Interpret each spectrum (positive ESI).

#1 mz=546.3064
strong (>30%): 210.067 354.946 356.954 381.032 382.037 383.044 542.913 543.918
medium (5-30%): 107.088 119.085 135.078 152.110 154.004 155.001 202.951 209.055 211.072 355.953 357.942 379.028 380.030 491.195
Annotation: Fragments with one fitting formula: 119.085 C9H11+. It comes off at 311 s.

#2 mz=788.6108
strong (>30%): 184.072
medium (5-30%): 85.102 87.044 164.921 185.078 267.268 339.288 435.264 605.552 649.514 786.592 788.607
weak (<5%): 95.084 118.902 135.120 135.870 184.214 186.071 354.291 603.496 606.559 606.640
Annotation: Likely the lipid PC 36:1 (C44H86NO8P, [M+H]+). A better scan would help confirm this. It comes off at 464 s.
Peak formulas, by exact mass: 85.102 = C6H13+; 87.044 = C4H7O2+; 95.084 = C7H11+; 267.268 = C18H35O+; 339.288 = C21H39O3+; 605.552 = C39H73O4+; 649.514 = C36H74O7P+; 788.607 = C44H87NO8P+ precursor

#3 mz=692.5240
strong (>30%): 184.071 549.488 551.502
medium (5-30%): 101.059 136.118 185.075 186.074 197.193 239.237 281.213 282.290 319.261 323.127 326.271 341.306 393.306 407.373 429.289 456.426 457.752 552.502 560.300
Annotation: Tentative composition C37H75NO8P+. It comes off at 525 s.

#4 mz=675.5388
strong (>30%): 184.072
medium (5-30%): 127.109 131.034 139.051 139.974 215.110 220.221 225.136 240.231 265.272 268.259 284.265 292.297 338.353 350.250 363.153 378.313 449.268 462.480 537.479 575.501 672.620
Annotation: Tentative composition C37H76N2O6P+. A better scan would help confirm this. It comes off at 596 s.

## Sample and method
Organism listed for the study: Pseudomonas aeruginosa group
Acquired on: maXis
Health: cystic fibrosis
Material: sputum culture in artificial CF medium
Setting: pH 8.5
Dataset: WinCF pH Experiments
Tags: cystic fibrosis
